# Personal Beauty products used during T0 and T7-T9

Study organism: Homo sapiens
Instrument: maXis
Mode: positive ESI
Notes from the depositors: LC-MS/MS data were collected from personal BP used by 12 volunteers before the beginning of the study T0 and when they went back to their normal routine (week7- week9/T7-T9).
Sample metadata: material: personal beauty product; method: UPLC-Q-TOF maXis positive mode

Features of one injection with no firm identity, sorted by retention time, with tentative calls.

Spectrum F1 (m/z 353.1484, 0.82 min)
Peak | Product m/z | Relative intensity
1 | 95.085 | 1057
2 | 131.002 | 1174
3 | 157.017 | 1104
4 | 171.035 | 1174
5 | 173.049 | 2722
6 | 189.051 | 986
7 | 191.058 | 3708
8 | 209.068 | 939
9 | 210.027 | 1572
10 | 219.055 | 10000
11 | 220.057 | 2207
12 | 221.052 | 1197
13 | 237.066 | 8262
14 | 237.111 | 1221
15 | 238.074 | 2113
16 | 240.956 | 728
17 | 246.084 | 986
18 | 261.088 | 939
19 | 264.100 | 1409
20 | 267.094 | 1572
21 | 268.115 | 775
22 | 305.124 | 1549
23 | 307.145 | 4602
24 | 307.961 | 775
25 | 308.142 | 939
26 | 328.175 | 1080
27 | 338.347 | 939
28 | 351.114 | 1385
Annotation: Best ion formula, uncertain: C20H21N2O4+.
Peaks: 95.085 C7H11+; 237.066 C14H9N2O2+ loss of C6H12O2; 237.111 C13H17O4+ loss of C7H4N2; 261.088 C13H13N2O4+ loss of C7H8; 264.100 C17H14NO2+ loss of C3H7NO2; 267.094 C19H11N2+ loss of CH10O4; 307.145 C19H19N2O2+ loss of CH2O2

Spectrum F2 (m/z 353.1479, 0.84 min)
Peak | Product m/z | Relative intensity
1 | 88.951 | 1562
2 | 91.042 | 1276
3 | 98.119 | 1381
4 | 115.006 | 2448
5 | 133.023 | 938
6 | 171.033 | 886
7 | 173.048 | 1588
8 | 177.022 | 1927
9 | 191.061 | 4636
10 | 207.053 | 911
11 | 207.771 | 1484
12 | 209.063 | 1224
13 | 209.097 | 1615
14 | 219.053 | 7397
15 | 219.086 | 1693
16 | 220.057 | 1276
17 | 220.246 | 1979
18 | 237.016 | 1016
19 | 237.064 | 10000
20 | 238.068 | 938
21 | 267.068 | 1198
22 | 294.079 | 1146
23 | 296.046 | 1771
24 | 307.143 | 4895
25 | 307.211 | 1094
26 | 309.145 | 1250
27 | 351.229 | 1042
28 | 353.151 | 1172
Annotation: Best ion formula, uncertain: C20H21N2O4+. This scan alone may not settle the call.
Peaks: 133.023 C3H5N2O4+; 191.061 C13H7N2+ loss of C7H14O4; 209.097 C15H13O+ loss of C5H8N2O3; 237.064 C14H9N2O2+ loss of C6H12O2; 307.143 C19H19N2O2+ loss of CH2O2; 353.151 precursor

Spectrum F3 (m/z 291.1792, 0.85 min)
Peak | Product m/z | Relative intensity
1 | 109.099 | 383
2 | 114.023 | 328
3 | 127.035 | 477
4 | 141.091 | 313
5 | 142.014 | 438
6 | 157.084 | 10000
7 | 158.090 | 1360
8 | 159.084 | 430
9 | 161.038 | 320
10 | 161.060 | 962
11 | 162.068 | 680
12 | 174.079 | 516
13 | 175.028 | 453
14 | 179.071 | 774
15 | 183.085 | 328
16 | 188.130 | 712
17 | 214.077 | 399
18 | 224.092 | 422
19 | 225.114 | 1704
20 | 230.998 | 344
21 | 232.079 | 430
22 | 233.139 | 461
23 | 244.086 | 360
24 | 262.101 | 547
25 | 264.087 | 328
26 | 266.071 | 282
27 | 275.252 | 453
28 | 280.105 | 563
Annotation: Best ion formula, uncertain: C12H28NaO6+. Another ion of the same compound would help confirm this.
Peaks: 157.084 C6H14NaO3+ loss of C6H14O3

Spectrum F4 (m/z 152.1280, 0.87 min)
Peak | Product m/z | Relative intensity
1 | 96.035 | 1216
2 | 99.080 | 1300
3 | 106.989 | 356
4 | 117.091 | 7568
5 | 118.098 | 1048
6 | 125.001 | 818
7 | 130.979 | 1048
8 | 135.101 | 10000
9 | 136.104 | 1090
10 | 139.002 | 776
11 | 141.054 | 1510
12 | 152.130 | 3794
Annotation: Ion C6H18NO3+, likely [M+NH4]+ of C6H14O3; structure open. Class: Organooxygen compounds.
Peaks: 99.080 C6H11O+ loss of 2 H2O + NH3; 117.091 C6H13O2+ loss of H2O + NH3; 135.101 C6H15O3+ loss of NH3
Chance of each structure for C6H14O3 [M+NH4]+: 1,1'-oxydi-2-propanol, CC(O)COCC(C)O 0.17; poly(propylene glycol) macromolecule, CC(O)COC(C)CO 0.12; 3-(3-hydroxypropoxy)propan-1-ol, OCCCOCCCO 0.07; none of these 0.64

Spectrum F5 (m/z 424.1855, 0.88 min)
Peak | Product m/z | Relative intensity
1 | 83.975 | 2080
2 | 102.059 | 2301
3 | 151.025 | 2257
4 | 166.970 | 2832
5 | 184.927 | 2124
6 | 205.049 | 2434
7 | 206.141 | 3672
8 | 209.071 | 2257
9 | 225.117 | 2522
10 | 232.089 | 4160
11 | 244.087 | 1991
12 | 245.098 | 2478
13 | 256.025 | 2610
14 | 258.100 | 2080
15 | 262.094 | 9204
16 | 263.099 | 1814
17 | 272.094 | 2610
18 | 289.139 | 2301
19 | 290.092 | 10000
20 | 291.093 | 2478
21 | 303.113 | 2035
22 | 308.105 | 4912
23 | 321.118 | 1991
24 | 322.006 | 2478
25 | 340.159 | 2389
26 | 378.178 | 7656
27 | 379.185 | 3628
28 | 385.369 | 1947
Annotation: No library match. Candidate ion formulas, none certain: C16H31N3O8P+ (score 0.10, explains 87%). Precursor loses CH2O2 to 378.178.

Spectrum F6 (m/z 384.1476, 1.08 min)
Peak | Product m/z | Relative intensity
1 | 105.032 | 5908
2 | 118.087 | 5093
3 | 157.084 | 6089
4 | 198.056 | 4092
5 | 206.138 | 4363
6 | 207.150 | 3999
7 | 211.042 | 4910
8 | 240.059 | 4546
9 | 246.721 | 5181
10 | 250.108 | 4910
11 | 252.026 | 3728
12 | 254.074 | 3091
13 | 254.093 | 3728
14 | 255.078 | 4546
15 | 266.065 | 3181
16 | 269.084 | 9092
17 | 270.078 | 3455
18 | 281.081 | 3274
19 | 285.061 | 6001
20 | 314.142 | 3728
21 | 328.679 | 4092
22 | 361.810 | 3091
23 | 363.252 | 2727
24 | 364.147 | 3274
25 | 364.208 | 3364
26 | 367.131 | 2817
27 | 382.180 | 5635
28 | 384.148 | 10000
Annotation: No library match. No confident formula. Low-mass fragments fit 118.087 C5H12NO2+.

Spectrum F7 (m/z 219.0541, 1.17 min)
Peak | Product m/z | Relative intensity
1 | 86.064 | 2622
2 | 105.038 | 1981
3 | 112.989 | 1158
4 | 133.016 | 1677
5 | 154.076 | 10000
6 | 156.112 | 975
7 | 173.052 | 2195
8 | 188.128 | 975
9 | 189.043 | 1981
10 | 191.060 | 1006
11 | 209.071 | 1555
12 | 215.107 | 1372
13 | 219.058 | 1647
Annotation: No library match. No confident formula. Precursor loses CO to 191.060, CH2O to 189.043.

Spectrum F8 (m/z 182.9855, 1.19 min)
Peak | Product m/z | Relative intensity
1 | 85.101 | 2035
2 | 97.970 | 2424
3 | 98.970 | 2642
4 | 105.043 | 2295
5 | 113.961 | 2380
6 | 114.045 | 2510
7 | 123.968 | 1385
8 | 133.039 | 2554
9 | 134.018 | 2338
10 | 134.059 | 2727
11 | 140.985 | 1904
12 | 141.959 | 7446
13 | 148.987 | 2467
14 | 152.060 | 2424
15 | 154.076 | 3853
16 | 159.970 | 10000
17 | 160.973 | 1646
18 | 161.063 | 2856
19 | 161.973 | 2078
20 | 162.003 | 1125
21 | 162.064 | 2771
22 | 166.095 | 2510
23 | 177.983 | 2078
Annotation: Reads as inorganic or metal-containing ion. This scan alone may not settle the call.
